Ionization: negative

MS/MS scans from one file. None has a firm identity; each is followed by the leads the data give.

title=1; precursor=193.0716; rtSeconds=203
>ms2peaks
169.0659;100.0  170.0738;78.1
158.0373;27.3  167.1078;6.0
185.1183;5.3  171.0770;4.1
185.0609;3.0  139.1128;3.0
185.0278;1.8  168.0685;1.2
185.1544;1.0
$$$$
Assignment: Ion formula probably C7H13O6-. Some main peaks are unassigned, so the spectrum may be mixed.

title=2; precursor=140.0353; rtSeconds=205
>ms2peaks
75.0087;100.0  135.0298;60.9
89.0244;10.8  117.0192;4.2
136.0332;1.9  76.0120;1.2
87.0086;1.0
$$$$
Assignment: Ion formula probably C6H6NO3-.
Peaks:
- 75.0087 C2H3O3- (C4H3N lost)

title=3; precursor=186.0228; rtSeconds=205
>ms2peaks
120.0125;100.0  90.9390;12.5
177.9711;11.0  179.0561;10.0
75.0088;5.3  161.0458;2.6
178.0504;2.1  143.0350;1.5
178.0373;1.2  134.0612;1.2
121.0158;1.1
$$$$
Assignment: Ion formula probably C7H8NO3S-.
Peaks:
- 120.0125 C3H6NO2S- (C4H2O lost)
- 75.0088 C2H3O3- (C5H5NS lost)

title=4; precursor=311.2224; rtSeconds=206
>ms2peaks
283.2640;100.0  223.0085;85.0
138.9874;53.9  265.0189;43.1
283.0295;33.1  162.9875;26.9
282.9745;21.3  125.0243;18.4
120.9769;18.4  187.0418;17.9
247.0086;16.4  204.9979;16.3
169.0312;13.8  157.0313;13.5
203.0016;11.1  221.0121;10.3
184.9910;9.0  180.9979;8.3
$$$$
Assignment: Ion formula probably C18H31O4-. Some main peaks are unassigned, so the spectrum may be mixed.

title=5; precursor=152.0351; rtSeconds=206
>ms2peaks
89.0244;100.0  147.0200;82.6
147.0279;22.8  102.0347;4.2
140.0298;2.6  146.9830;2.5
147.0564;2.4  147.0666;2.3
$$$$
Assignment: Composition C7H6NO3-; not identified further. Some main peaks are unassigned, so the spectrum may be mixed.

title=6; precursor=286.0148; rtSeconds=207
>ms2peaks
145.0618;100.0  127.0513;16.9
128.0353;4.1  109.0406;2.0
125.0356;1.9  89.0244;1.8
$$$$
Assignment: Low-mass fragments fit 127.0513 C5H7N2O2-.

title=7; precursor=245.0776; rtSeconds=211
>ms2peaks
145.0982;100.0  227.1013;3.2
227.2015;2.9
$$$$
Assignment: Ion formula probably C9H13N2O6-.
Peaks:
- 145.0982 C6H13N2O2- (C3O4 lost)
Chance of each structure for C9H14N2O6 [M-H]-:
- O=C1C=CN(C2OC(CO)C(O)C2O)C(O)N1: 9%
- O=C1CN(C2OC(CO)C(O)C2O)C(=O)CN1: 3%
- NN1C(=O)C=CC1(O)C1OC(CO)C(O)C1O: 3%
- not listed: 85%

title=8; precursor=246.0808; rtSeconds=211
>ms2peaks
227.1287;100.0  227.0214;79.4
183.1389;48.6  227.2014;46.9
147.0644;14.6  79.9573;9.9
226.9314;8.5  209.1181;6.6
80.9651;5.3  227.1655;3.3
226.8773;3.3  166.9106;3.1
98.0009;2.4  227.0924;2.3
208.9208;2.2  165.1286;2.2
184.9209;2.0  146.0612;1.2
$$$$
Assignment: Ion formula probably C9H13N2O6-. What was isolated is the M+1 isotope of that ion.

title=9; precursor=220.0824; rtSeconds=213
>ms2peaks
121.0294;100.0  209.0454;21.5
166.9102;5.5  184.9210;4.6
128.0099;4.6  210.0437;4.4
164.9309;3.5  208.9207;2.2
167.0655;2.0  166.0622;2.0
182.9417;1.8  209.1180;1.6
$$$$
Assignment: Ion formula probably C8H14NO6-.
Peaks:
- 121.0294 C7H5O2- (CH9NO4 lost)

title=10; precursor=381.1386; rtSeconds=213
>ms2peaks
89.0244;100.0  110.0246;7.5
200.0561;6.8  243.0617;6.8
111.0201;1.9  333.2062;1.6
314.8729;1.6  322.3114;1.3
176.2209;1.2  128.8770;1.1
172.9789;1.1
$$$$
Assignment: Low-mass fragments fit 110.0246 C5H4NO2-, 89.0244 C3H5O3-. Possible markers: 89.0244 (lactate).

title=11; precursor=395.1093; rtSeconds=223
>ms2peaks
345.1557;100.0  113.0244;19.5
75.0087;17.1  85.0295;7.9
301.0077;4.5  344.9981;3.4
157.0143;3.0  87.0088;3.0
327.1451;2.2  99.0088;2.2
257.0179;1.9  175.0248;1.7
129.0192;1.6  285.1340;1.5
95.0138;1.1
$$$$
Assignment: Low-mass fragments fit 113.0244 C5H5O3-, 85.0295 C4H5O2-, 75.0087 C2H3O3-. Possible markers: 113.0244 (hexuronic acid or hexose fragment).

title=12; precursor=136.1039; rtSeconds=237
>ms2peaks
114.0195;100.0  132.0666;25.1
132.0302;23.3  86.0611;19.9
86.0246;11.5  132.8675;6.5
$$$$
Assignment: Unassigned.

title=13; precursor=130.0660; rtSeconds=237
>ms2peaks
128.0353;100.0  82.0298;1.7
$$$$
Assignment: Ion formula probably C9H8N-. Some main peaks are unassigned, so the spectrum may be mixed.

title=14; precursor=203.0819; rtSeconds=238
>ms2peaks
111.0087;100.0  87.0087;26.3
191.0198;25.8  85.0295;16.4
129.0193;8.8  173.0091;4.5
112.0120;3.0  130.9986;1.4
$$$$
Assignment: Low-mass fragments fit 85.0295 C4H5O2-.

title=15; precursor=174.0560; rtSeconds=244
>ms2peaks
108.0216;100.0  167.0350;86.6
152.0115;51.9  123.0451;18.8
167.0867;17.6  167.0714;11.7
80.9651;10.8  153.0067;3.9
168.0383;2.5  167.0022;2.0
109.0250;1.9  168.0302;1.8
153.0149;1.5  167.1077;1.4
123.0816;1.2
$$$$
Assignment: Ion formula probably C10H8NO2-. Some main peaks are unassigned, so the spectrum may be mixed.
